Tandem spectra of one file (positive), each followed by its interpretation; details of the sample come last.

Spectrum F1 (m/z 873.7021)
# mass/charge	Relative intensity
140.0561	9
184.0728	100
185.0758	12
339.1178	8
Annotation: Tentative composition C49H98N2O8P+.
Peak formulas, by exact mass: m/z 184.0728 C5H15NO4P+

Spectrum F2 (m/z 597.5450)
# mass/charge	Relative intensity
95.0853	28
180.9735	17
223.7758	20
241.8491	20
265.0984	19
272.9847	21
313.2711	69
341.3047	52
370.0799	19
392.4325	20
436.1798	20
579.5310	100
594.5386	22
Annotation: Likely formula C37H72O5 ([M+H]+, ion C37H73O5+).

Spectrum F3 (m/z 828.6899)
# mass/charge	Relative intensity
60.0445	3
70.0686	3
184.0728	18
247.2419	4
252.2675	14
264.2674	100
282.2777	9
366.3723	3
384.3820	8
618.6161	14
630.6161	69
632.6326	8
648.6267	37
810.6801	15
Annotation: Tentative composition C48H94NO9+. Likely class: Sphingolipids. (p = 0.68).
Peak formulas, by exact mass: m/z 810.6801 C48H92NO8+ loss of H2O | m/z 648.6267 C42H82NO3+ | m/z 632.6326 C42H82NO2+ | m/z 630.6161 C42H80NO2+ | m/z 618.6161 C41H80NO2+ | m/z 384.3820 C24H50NO2+ | m/z 282.2777 C18H36NO+ | m/z 264.2674 C18H34N+ | m/z 252.2675 C17H34N+ | m/z 184.0728 C9H12O4+•

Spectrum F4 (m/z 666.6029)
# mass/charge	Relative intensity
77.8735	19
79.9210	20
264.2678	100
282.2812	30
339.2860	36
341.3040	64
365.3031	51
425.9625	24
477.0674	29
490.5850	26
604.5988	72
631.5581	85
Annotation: Tentative composition C41H80NO5+. This spectrum alone may not be enough to confirm it. (p = 0.62).
Peak formulas, by exact mass: m/z 604.5988 C40H78NO2+ loss of CH2O3 | m/z 365.3031 C23H41O3+ | m/z 341.3040 C21H41O3+ | m/z 264.2678 C18H34N+

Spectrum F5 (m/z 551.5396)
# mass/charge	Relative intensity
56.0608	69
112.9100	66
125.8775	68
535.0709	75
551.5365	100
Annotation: Ion formula C36H71O3+; adduct and structure open. Another ion of the same compound would help confirm this. Much of the strong signal is not assigned to this ion.

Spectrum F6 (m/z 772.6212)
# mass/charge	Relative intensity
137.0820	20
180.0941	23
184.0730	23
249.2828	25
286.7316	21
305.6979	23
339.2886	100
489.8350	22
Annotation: Likely formula C44H86NO7P ([M+H]+, ion C44H87NO7P+).

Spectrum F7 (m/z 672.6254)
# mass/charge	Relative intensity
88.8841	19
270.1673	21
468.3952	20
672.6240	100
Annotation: Ion formula C42H83NNaO3+; adduct and structure open. Another ion of the same compound would help confirm this.

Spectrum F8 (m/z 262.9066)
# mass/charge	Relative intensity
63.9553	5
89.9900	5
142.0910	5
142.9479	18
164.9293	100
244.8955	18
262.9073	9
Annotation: Reads as inorganic or metal-containing ion. (p = 0.80).

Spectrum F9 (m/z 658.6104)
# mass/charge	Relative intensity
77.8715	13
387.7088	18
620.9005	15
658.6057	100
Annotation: Ion formula C41H81NNaO3+; adduct and structure open. Another ion of the same compound would help confirm this.

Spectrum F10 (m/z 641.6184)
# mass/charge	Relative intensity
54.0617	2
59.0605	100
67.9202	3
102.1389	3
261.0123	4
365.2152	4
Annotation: Tentative composition C39H81N2O4+. Another ion of the same compound would help confirm this. (p = 0.84).
Peak formulas, by exact mass: m/z 59.0605 C2H7N2+

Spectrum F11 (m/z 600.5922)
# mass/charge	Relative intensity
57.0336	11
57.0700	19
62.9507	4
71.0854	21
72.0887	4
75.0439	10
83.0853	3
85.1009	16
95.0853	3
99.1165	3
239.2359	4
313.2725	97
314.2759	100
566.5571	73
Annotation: Tentative composition C37H78NO4+. Much of the strong signal is not assigned to this ion.

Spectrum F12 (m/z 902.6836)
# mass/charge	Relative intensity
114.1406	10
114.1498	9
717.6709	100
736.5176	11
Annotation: Tentative composition C50H97NO10P+. Likely class: Glycerophospholipids. (p = 0.81).
Peak formulas, by exact mass: m/z 717.6709 C47H89O4+

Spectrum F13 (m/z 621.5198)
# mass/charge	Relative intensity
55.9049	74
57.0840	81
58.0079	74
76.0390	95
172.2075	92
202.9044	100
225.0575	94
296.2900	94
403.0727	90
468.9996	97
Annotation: Tentative composition C37H74KO4+. Another ion of the same compound would help confirm this. Much of the strong signal is not assigned to this ion.

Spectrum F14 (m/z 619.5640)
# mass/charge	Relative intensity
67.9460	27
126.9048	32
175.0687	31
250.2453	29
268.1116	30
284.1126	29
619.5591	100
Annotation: Tentative composition C38H76NaO4+. Another ion of the same compound would help confirm this. Much of the strong signal is not assigned to this ion.

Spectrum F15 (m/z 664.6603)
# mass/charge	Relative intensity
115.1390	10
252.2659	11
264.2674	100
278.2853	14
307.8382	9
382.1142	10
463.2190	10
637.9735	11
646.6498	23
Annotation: Precursor loses H2O to 646.6498. Tentative formulas, best first: C43H86NO3+ (39% of fragment height). Top candidate: [M+H]+ of C43H85NO3. Assuming C43H86NO3+: peaks explained: 646.6498 C43H84NO2+, 264.2674 C18H34N+. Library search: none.

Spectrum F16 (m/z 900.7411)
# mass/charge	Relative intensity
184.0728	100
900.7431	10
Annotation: Probably PC 44:1, C52H102NO8P, as [M+H]+. A better scan would help confirm this. (p = 0.74).
Peak formulas, by exact mass: m/z 900.7431 C52H103NO8P+ (precursor) | m/z 184.0728 C5H15NO4P+

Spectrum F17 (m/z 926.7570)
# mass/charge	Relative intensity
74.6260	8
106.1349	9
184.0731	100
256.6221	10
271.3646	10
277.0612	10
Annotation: Likely formula C54H104NO8P ([M+H]+, ion C54H105NO8P+). Likely class: Glycerophospholipids. (p = 0.87).
Peak formulas, by exact mass: m/z 277.0612 C14H14O4P+ | m/z 184.0731 C5H15NO4P+

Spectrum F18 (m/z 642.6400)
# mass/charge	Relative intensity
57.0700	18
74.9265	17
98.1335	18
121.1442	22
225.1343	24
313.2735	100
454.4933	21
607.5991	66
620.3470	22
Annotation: Tentative composition C40H84NO4+. (p = 0.59).
Peak formulas, by exact mass: m/z 607.5991 C40H79O3+ loss of H2O + NH3 | m/z 313.2735 C19H37O3+ | m/z 57.0700 C4H9+

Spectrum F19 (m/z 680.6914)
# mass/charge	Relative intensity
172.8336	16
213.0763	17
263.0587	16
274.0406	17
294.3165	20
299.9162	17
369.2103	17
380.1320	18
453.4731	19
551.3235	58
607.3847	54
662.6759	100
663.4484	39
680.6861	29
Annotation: Likely formula C44H89NO3 ([M+H]+, ion C44H90NO3+). Much of the strong signal is not assigned to this ion.

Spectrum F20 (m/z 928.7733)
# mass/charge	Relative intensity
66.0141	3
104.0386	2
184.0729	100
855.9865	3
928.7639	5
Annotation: Probably PC 46:1, C54H106NO8P, as [M+H]+. (p = 0.81).
Peak formulas, by exact mass: m/z 928.7639 C54H107NO8P+ (precursor) | m/z 184.0729 C5H15NO4P+

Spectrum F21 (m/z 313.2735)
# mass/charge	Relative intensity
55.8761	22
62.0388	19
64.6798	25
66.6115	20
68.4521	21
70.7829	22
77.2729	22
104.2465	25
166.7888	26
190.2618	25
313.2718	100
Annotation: Tentative composition C19H37O3+. May be an in-source fragment. Much of the strong signal is not assigned to this ion.

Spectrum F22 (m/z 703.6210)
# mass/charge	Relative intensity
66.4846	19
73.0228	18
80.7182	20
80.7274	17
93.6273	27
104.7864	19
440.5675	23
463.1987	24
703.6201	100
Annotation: Ion formula C43H84NaO5+; adduct and structure open. Another ion of the same compound would help confirm this. Much of the strong signal is not assigned to this ion.

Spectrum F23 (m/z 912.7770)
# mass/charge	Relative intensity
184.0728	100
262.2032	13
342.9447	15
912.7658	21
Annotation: Likely formula C54H106NO7P ([M+H]+, ion C54H107NO7P+). (p = 0.81).
Peak formulas, by exact mass: m/z 912.7658 C54H107NO7P+ (precursor) | m/z 184.0728 C5H15NO4P+

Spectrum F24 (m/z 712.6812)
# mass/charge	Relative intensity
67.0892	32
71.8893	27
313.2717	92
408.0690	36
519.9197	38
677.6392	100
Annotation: Tentative composition C44H90NO5+.
Peak formulas, by exact mass: m/z 677.6392 C44H85O4+ loss of H2O + NH3 | m/z 313.2717 C19H37O3+

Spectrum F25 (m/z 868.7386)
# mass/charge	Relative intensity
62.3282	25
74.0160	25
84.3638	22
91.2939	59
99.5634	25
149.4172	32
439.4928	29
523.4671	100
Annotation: Tentative composition C55H98NO6+. Much of the strong signal is not assigned to this ion.

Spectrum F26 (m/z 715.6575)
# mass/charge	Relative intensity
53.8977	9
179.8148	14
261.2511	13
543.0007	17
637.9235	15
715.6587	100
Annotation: Ion formula C45H88NaO4+; adduct and structure open. Another ion of the same compound would help confirm this.

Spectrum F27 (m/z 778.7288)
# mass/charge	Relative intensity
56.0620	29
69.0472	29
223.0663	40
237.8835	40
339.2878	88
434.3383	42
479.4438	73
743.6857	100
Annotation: Likely formula C49H92O5 ([M+NH4]+, ion C49H96NO5+). Likely class: Glycerolipids. (p = 0.80).
Peak formulas, by exact mass: m/z 743.6857 C49H91O4+ loss of H2O + NH3 | m/z 479.4438 C31H59O3+ | m/z 339.2878 C21H39O3+

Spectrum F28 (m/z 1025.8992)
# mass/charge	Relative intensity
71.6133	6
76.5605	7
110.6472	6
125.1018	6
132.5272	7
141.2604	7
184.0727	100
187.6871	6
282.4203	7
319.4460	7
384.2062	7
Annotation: Tentative composition C61H122N2O7P+. (p = 0.59).
Peak formulas, by exact mass: m/z 184.0727 C5H15NO4P+

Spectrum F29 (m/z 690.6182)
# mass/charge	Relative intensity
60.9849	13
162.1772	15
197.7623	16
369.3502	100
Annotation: Probably CE 20:4, C47H76O2, as [M+NH4]+. (p = 0.81).
Peak formulas, by exact mass: m/z 369.3502 C27H45+

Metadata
Species: Homo sapiens
MS platform: Thermo Q Exactive Orbitrap
Study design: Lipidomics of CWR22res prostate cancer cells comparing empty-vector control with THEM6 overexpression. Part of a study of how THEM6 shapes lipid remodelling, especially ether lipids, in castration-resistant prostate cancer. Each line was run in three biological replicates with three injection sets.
Extract: butanol-methanol 1:1
Genotype: empty vector control
Material: prostate cancer cells
Strain: CWR22res
Run details: condition: CWR22res_EV
Title: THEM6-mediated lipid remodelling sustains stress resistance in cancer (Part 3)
